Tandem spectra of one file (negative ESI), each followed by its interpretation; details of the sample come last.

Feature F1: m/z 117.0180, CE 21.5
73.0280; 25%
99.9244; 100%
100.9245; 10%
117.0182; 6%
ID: Reads as inorganic or metal-containing ion. The spectrum may be mixed. Retention time: 25.2 min.

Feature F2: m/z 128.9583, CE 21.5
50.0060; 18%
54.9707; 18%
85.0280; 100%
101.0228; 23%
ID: Reads as inorganic or metal-containing ion. A better scan would help confirm this. The spectrum may be mixed. Retention time: 25.2 min.

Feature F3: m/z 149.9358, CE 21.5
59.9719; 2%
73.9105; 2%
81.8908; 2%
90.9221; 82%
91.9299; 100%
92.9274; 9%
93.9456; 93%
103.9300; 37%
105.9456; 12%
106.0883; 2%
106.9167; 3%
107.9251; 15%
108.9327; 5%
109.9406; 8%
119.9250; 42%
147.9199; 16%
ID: Reads as inorganic or metal-containing ion. Retention time: 25.2 min.

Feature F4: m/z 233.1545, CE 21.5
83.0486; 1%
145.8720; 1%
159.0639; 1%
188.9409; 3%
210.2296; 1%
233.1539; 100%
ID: Reads as inorganic or metal-containing ion. A better scan would help confirm this. Retention time: 25.2 min.

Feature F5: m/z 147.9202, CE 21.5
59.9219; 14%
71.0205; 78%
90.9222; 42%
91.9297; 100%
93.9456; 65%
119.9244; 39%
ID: Reads as inorganic or metal-containing ion. Retention time: 25.2 min.

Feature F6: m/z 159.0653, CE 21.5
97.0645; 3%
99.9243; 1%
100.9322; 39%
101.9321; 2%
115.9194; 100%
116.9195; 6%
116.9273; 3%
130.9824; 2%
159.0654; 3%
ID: Reads as inorganic or metal-containing ion. The spectrum may be mixed. Retention time: 25.2 min.

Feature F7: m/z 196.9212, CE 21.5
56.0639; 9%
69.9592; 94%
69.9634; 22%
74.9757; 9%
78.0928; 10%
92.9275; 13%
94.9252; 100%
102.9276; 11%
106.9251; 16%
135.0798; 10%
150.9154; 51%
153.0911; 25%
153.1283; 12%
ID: Reads as inorganic or metal-containing ion. A better scan would help confirm this. Retention time: 25.2 min.

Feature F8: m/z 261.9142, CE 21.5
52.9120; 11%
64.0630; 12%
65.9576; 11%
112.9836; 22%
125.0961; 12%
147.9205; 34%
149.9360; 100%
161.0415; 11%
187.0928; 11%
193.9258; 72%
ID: Reads as inorganic or metal-containing ion. Retention time: 25.2 min.

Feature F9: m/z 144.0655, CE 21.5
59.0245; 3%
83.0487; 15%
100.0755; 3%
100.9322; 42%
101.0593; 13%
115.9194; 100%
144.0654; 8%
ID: Reads as inorganic or metal-containing ion. Retention time: 25.2 min.

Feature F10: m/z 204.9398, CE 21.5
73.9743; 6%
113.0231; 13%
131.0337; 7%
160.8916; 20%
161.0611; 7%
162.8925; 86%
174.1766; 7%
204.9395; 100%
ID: Reads as inorganic or metal-containing ion. A better scan would help confirm this. Retention time: 25.2 min.

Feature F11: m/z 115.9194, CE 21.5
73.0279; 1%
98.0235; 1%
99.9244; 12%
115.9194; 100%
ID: Reads as inorganic or metal-containing ion. Retention time: 25.2 min.

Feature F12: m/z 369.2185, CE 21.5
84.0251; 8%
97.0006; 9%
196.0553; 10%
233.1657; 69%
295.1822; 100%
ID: Tentative composition C22H29N2O3-. A better scan would help confirm this. Retention time: 25.2 min.
Fragment ions: 295.1822: C19H23N2O- (loss of C3H6O2) | 233.1657: C14H21N2O-

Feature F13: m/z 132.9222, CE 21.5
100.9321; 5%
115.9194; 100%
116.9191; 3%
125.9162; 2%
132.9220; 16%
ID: Reads as inorganic or metal-containing ion. A better scan would help confirm this. Retention time: 25.2 min.

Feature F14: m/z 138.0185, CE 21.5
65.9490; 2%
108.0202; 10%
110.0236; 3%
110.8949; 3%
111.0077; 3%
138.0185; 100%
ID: Reads as inorganic or metal-containing ion. A better scan would help confirm this. Retention time: 25.2 min.

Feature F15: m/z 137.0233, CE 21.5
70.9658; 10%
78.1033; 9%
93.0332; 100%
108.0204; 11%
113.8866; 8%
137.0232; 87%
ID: Reads as inorganic or metal-containing ion. A better scan would help confirm this. Retention time: 25.2 min.

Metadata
Organism: Solanum lycopersicum
Mass spectrometer: Thermo Q Exactive Plus Orbitrap
Extract: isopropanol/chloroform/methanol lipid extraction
Material: roots
Treatment: hypoxia (48 h waterlogging)
Strain: Moneymaker
Method: C30 reversed phase, negative mode
Sample: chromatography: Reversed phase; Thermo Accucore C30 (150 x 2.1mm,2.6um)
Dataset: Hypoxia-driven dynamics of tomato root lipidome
